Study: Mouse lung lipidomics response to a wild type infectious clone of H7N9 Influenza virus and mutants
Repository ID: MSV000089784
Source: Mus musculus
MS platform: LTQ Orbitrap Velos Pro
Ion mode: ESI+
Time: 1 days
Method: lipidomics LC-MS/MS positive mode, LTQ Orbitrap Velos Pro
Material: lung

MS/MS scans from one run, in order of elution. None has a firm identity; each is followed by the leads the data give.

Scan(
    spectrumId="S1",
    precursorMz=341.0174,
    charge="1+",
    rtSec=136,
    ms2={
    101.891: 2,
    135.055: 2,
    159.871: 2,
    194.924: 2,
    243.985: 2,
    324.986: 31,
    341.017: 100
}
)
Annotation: Reads as inorganic or metal-containing ion.

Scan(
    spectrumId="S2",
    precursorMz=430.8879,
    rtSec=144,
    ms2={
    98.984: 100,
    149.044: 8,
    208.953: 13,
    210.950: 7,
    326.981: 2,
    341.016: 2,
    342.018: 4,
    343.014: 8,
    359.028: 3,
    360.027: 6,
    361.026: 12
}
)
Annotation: Reads as inorganic or metal-containing ion.

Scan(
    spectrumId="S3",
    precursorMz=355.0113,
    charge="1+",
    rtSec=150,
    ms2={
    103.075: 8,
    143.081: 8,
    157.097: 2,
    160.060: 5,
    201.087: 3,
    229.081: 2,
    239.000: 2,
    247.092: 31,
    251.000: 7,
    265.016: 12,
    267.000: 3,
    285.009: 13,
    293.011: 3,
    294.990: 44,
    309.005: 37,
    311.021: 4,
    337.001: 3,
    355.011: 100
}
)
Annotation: Mass differences fit CH2O2 to 309.005, C2H4O2 to 294.990. Low-mass fragments fit 143.081 C6H11N2O2+, 103.075 C5H11O2+. Formula: undetermined. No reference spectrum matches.

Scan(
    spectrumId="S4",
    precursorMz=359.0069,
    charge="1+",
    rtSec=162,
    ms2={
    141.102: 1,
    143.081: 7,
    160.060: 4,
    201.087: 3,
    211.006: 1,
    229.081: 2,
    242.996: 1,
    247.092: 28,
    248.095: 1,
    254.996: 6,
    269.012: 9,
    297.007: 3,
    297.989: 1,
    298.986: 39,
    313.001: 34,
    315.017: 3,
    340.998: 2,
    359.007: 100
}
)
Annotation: Mass differences fit CH2O2 to 313.001, C2H4O2 to 298.986. Low-mass fragments fit 143.081 C6H11N2O2+. Formula: undetermined. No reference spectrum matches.

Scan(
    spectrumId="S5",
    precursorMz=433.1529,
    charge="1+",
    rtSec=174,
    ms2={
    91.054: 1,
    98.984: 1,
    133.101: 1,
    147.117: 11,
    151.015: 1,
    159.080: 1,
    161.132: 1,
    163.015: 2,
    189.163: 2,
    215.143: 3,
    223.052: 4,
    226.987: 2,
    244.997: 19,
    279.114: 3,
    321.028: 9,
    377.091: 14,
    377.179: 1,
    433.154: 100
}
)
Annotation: Mass differences fit C4H8 to 377.091. Low-mass fragments fit 161.132 C12H17+, 147.117 C11H15+. Candidate ion formulas, none certain: C19H31O7P2+ (score 0.23, explains 97%). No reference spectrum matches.

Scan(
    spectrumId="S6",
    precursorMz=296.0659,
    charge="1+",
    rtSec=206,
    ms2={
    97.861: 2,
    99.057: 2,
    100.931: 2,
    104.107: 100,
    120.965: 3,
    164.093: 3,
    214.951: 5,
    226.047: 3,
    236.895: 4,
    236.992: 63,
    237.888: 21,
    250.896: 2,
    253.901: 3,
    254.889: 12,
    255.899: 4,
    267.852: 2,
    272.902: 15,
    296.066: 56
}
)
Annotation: Mass differences fit C3H9N to 236.992. Low-mass fragments fit 104.107 C5H14NO+. Commonly read as 104.107 (choline), though other structures fit. Formula: undetermined. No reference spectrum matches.

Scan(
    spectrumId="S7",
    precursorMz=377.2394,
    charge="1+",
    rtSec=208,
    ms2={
    104.993: 1,
    109.928: 1,
    116.070: (28, "C5H10NO2+"),
    136.940: 2,
    155.117: (9, "C8H15N2O+"),
    168.107: 1,
    180.122: 1,
    187.144: (21, "C9H19N2O2+"),
    213.123: (1, "C10H17N2O3+"),
    237.170: (2, "C11H25O5+"),
    245.149: (4, "C11H21N2O4+"),
    281.160: (8, "C13H21N4O3+"),
    286.997: 4,
    313.187: (10, "C14H25N4O4+"),
    330.987: 4,
    345.213: (15, "C15H29N4O5+"),
    360.214: (2, "C16H30N3O6+"),
    377.239: (100, "precursor")
}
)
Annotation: Tentatively COC(=O)NCCCNCCCCN(CCCNC(=O)OC)C(=O)OC (C16H32N4O6, [M+H]+).
Candidates for C16H32N4O6 [M+H]+, with the chance of each: COC(=O)NCCCNCCCCN(CCCNC(=O)OC)C(=O)OC 0.69; not listed 0.31

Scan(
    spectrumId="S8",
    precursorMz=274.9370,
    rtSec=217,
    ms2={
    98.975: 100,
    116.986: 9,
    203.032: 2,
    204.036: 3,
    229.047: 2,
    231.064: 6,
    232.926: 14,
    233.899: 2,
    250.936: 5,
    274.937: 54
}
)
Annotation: Reads as inorganic or metal-containing ion.
